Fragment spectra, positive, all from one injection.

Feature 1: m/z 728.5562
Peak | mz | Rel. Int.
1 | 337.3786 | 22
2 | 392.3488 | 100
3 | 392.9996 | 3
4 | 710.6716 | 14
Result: The ion is C41H79NO7P+. A better scan would help confirm this. Retention time: 22.1 min.

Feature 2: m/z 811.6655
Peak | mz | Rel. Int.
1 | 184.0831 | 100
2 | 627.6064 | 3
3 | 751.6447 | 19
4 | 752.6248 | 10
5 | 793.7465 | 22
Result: Losses from the precursor: C2H4O2 to 751.6447. A weak lead: SM 42:3;O2, C47H91N2O6P, [M+H]+. Retention time: 22.2 min.

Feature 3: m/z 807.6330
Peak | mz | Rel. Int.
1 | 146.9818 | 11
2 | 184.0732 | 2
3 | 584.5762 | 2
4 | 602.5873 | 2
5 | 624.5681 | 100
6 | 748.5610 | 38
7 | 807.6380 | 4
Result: Losses from the precursor: C3H9N to 748.5610. A weak lead: SM 40:2;O2, C45H89N2O6P, [M+Na]+. Retention time: 22.4 min.

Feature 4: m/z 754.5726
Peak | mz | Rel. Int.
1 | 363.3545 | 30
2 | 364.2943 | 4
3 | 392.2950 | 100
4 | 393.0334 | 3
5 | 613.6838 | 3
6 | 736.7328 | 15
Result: The ion is C43H81NO7P+. Class: Glycerophospholipids. A better scan would help confirm this. Retention time: 22.5 min.

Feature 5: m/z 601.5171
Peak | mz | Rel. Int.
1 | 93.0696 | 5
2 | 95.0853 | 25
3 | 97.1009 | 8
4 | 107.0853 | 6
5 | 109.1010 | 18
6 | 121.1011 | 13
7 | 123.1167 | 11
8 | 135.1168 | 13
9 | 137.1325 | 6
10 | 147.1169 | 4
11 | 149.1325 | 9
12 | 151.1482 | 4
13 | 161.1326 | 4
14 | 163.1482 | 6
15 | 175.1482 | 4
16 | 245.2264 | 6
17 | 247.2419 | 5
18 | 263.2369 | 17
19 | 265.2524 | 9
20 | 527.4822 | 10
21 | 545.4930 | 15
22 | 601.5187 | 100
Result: Ion formula probably C39H69O4+. Retention time: 22.5 min.

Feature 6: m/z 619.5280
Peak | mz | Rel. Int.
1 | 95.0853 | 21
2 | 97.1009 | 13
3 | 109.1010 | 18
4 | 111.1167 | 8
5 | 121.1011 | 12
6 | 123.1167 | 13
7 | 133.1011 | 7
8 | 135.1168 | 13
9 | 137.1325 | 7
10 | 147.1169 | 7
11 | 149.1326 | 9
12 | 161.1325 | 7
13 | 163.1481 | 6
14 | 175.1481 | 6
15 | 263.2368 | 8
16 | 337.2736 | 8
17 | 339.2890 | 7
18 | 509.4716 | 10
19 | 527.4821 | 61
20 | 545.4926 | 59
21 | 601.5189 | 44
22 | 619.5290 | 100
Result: Losses from the precursor: H2O to 601.5189. C39H71O5+; most likely C39H70O5 as [M+H]+. No structure assigned. Retention time: 22.6 min.

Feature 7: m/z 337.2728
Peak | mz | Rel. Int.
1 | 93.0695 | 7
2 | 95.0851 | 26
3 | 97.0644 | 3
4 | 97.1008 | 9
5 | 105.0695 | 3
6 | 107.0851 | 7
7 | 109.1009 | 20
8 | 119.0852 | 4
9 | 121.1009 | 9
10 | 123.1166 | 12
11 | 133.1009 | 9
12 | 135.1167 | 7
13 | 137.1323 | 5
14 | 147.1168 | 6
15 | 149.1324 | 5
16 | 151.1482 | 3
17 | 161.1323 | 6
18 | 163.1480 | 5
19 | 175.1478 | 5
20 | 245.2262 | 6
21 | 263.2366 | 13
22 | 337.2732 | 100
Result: A weak lead: MG 18:2, C21H38O4, [M+H-H2O]+. Retention time: 22.6 min.

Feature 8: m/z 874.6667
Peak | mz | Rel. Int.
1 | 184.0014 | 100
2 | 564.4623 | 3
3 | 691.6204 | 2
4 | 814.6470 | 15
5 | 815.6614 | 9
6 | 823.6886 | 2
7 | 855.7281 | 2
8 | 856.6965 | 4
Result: Losses from the precursor: C2H4O2 to 814.6470. Ion formula probably C52H93NO7P+. A better scan would help confirm this. Retention time: 22.7 min.

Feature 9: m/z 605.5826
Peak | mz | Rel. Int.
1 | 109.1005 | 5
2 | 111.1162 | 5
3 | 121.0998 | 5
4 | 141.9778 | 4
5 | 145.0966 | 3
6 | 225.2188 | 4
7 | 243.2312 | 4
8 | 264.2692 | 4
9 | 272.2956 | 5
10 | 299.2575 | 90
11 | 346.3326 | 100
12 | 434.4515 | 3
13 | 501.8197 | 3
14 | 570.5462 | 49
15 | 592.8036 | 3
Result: Losses from the precursor: H2O + NH3 to 570.5462. By mass alone: 109.1005 C8H13+. No confident formula. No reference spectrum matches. Retention time: 22.7 min.

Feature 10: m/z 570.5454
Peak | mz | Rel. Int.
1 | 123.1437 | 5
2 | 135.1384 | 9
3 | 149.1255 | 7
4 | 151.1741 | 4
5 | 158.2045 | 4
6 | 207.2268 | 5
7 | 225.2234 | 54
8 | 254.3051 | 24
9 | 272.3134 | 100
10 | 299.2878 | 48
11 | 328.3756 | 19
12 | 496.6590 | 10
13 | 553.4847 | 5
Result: Ion formula probably C35H72NO4+. A better scan would help confirm this. Retention time: 22.7 min.

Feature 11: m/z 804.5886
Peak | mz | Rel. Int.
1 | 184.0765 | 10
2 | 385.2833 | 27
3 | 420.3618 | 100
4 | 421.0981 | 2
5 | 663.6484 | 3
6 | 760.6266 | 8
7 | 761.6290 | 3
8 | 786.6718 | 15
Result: The ion is C47H83NO7P+. Class: Glycerophospholipids. A better scan would help confirm this. Retention time: 22.8 min.

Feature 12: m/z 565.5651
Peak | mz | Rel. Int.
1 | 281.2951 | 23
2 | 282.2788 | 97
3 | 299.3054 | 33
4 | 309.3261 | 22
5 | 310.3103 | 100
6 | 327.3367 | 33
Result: Likely N-[2-(hexadecanoylamino)ethyl]octadecanamide, CCCCCCCCCCCCCCCCCC(=O)NCCNC(=O)CCCCCCCCCCCCCCC or a close isomer (C36H72N2O2, [M+H]+). Class: Fatty Acyls. Retention time: 22.9 min.
Possible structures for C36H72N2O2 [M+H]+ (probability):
N-[2-(hexadecanoylamino)ethyl]octadecanamide, CCCCCCCCCCCCCCCCCC(=O)NCCNC(=O)CCCCCCCCCCCCCCC 0.73
not listed 0.27

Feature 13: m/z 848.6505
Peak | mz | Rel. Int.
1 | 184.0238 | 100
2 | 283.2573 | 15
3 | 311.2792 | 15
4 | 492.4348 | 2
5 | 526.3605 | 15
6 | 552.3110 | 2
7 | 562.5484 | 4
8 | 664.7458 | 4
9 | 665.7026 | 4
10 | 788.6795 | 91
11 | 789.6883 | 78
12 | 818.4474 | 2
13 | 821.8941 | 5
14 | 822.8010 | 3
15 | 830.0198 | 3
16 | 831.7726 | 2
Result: Ion formula probably C50H91NO7P+. A better scan would help confirm this. Retention time: 22.9 min.

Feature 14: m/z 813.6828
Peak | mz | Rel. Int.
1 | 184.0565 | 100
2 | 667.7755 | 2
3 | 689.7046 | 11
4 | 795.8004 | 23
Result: Ion formula probably C47H94N2O6P+. A better scan would help confirm this. Some main peaks are unassigned, so the spectrum may be mixed. Retention time: 23.0 min.

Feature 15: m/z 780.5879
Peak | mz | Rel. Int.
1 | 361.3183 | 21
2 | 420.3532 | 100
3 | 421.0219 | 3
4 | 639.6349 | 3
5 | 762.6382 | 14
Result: Ion formula probably C45H83NO7P+. A better scan would help confirm this. Retention time: 23.1 min.

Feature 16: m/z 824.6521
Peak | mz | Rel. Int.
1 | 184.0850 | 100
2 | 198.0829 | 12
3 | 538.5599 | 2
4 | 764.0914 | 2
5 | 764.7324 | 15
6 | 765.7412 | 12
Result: Ion formula probably C48H91NO7P+. A better scan would help confirm this. Retention time: 23.1 min.

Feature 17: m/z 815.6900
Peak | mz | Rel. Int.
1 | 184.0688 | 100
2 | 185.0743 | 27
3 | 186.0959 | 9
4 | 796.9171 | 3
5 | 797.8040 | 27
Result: Ion formula probably C47H94N2O6P+. The selected precursor is its M+2 isotope peak. Retention time: 23.2 min.

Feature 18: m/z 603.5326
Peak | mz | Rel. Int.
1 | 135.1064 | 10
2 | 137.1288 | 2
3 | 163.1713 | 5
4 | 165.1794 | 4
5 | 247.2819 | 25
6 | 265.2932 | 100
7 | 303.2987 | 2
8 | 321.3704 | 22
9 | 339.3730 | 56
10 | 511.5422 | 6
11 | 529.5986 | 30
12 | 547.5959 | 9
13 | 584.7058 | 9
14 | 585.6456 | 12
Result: The ion is C39H71O4+. A better scan would help confirm this. Retention time: 23.5 min.

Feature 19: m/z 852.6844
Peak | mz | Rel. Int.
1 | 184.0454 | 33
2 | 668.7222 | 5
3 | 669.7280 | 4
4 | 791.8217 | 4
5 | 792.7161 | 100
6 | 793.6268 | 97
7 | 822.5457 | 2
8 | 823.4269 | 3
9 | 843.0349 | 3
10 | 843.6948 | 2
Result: Ion formula probably C50H95NO7P+. A better scan would help confirm this. Retention time: 23.5 min.

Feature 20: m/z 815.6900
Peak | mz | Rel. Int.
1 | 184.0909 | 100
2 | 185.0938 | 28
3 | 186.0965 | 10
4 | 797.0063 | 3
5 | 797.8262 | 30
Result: Ion formula probably C47H94N2O6P+. The selected precursor is its M+2 isotope peak. Retention time: 23.5 min.

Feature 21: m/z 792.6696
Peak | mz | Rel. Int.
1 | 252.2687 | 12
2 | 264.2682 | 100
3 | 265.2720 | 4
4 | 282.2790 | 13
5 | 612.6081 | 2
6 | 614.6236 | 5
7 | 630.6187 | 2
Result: Likely the lipid HexCer 42:2;O2 (C48H91NO8, [M+H-H2O]+). Retention time: 23.5 min.

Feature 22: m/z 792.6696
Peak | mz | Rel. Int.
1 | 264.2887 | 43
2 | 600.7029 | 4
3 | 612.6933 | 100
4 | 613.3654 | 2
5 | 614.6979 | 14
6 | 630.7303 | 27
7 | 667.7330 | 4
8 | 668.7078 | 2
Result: Ion formula probably C48H90NO7+. A better scan would help confirm this. Some main peaks are unassigned, so the spectrum may be mixed. Retention time: 23.5 min.

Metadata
Organism or sample type: Homo sapiens
Instrument: LTQ Velos ETD
Clinical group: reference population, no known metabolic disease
Method: LC-MS/MS lipidomics positive mode
Material: blood plasma
Data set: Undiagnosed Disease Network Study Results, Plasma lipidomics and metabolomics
